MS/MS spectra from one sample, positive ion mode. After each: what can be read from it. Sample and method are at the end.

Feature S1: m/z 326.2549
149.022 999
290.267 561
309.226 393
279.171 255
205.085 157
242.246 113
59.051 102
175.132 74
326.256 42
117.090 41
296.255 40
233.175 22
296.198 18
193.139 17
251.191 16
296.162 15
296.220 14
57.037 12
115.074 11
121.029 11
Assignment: C15H36NO6+; most likely C15H32O6 as [M+NH4]+. No structure assigned. RT = 0.8 min

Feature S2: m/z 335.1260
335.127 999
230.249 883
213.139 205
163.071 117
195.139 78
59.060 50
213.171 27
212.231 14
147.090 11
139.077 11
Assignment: The ion is C19H20NaO4+. Another ion of the same compound would help confirm this. Some main peaks are unassigned, so the spectrum may be mixed. RT = 1.0 min

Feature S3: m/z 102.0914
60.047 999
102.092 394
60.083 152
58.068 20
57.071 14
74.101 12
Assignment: Tentative composition C5H12NO+. Some main peaks are unassigned, so the spectrum may be mixed. RT = 1.0 min

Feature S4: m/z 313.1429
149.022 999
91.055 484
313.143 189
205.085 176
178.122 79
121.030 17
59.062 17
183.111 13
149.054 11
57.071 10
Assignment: Likely Benzyl butyl phthalate, CCCCOC(=O)c1ccccc1C(=O)OCc1ccccc1 or a close isomer (C19H20O4, [M+H]+). Class: Benzene and substituted derivatives. RT = 1.0 min.
Possible structures for C19H20O4 [M+H]+ (probability): Benzyl butyl phthalate, CCCCOC(=O)c1ccccc1C(=O)OCc1ccccc1: 45%; none of these: 55%
Fragment ions: 313.143 precursor; 205.085 C12H13O3+; 149.022 C8H5O3+; 91.055 C7H7+

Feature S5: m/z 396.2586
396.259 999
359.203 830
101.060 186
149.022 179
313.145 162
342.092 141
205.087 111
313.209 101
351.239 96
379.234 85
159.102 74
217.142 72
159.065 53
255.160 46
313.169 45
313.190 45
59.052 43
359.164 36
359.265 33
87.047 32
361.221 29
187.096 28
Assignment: Neutral losses: NH3 to 379.234, CH3NO to 351.239. Low-mass fragments fit 101.060 C5H9O2+. Tentative formulas, best first: C18H38NO8+, score 0.48. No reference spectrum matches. RT = 1.0 min

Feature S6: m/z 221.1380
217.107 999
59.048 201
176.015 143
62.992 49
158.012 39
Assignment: Tentative composition C10H21O5+. Some main peaks are unassigned, so the spectrum may be mixed. RT = 1.2 min

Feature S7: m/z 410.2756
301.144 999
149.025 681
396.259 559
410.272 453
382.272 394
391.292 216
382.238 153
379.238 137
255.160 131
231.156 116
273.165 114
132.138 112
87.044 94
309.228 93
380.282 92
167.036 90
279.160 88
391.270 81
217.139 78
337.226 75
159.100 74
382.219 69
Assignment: Low-mass fragments fit 132.138 C7H18NO+, 87.044 C4H7O2+. No confident formula. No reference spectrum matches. RT = 1.3 min

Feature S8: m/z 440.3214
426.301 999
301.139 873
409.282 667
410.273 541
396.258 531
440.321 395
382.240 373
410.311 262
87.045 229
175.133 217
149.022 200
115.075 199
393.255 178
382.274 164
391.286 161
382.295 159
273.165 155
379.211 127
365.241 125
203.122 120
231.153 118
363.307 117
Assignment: Tentative composition C21H46NO8+. The call may need more than this one scan. RT = 1.3 min

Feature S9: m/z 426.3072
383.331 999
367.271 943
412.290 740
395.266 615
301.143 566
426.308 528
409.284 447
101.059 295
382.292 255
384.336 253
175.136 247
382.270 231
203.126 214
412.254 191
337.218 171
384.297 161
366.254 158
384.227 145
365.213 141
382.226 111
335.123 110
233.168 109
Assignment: Neutral losses: CH5N to 395.266, C2H2O to 384.297. No confident formula. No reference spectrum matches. RT = 2.1 min

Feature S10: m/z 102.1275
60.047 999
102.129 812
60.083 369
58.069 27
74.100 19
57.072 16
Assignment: Tentative composition C6H16N+. Some main peaks are unassigned, so the spectrum may be mixed. RT = 2.2 min

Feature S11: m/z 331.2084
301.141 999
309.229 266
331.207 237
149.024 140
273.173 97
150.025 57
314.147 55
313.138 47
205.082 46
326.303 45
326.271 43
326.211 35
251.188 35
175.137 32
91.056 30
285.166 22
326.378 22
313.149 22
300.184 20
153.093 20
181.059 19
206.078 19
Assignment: Tentative composition C15H32NaO6+. Another ion of the same compound would help confirm this. Some main peaks are unassigned, so the spectrum may be mixed. RT = 2.3 min

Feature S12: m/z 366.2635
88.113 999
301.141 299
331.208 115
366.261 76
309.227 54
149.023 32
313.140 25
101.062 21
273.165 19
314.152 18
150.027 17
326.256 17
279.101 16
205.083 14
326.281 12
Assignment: Low-mass fragments fit 88.113 C5H14N+. Tentative formulas, best first: C21H36NO4+, score 0.27. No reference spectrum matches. RT = 2.3 min

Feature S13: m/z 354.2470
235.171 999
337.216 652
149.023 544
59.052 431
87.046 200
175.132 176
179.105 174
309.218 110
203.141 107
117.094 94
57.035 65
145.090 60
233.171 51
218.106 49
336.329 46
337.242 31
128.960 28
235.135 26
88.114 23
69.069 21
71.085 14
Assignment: Tentative composition C16H36NO7+. This scan alone may not settle the call. RT = 2.3 min

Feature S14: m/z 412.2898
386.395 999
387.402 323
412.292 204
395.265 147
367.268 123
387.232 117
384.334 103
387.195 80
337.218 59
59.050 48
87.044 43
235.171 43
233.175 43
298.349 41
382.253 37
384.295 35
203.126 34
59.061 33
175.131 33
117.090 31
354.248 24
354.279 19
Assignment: Neutral losses: NH3 to 395.265, CH3NO to 367.268. No confident formula. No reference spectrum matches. RT = 2.3 min

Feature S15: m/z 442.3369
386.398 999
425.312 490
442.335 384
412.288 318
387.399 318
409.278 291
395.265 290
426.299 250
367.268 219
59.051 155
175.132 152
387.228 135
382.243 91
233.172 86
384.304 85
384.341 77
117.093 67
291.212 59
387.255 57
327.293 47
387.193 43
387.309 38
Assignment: The ion is C21H48NO8+. This scan alone may not settle the call. Some main peaks are unassigned, so the spectrum may be mixed. RT = 2.3 min

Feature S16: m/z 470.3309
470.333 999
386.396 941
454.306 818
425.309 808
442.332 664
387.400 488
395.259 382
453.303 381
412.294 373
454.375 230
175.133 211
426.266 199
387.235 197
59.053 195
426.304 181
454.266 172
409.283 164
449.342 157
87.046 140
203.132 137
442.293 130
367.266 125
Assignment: Neutral losses: NH3 to 453.303, CH3NO to 425.309. No confident formula. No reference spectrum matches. RT = 2.3 min

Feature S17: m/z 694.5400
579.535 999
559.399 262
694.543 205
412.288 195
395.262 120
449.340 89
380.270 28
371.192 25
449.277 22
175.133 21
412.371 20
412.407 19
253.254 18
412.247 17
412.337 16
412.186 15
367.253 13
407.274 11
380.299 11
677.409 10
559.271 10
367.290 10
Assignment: Tentative composition C37H77NO8P+. RT = 2.6 min

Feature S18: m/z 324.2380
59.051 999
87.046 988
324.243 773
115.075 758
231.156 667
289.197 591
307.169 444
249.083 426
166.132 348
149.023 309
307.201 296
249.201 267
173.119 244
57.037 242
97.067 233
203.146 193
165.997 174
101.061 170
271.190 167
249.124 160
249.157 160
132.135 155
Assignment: Low-mass fragments fit 101.061 C5H9O2+. No confident formula. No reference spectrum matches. RT = 2.6 min

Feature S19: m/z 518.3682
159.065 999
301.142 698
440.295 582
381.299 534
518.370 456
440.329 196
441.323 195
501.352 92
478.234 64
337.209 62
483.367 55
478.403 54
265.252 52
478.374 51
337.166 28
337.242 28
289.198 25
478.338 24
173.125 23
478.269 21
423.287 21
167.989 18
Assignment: Tentative composition C27H52NO8+. RT = 2.7 min.
Possible structures for C27H48O8 [M+NH4]+ (probability): 2,3-diacetyloxypropyl 12-acetyloxyoctadecanoate, CCCCCCC(CCCCCCCCCCC(=O)OCC(COC(C)=O)OC(C)=O)OC(C)=O: 34%; 1,3-diacetyloxypropan-2-yl 10-acetyloxyoctadecanoate, CCCCCCCCC(CCCCCCCCC(=O)OC(COC(C)=O)COC(C)=O)OC(C)=O: 5%; 1,3-diacetyloxypropan-2-yl 9-acetyloxyoctadecanoate, CCCCCCCCCC(CCCCCCCC(=O)OC(COC(C)=O)COC(C)=O)OC(C)=O: 5%; none of these: 56%
Fragment ions: 518.370 precursor; 441.323 C25H45O6+ (loss of C2H7NO2); 381.299 C23H41O4+; 265.252 C18H33O+; 159.065 C7H11O4+

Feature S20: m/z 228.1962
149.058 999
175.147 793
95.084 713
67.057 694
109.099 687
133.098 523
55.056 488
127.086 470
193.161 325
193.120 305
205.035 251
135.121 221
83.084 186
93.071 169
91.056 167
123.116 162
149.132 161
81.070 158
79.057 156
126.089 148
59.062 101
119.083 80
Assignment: Low-mass fragments fit 81.070 C6H9+. No confident formula. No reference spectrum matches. RT = 2.8 min

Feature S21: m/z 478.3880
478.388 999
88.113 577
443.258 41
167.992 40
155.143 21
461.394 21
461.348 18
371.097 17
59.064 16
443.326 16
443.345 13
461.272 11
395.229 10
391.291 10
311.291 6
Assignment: Tentative composition C29H52NO4+. This scan alone may not settle the call. RT = 2.9 min.
Fragment ions: 478.388 precursor; 88.113 C5H14N+

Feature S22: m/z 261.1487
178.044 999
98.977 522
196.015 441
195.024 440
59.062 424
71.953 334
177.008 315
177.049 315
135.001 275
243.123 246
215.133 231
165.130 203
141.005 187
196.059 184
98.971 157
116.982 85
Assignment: Tentative composition C16H21O3+. This scan alone may not settle the call. RT = 3.2 min

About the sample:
Organism or sample type: Mus musculus
Material: lipid standards
Run type: standard
Method: QTOF positive mode
Data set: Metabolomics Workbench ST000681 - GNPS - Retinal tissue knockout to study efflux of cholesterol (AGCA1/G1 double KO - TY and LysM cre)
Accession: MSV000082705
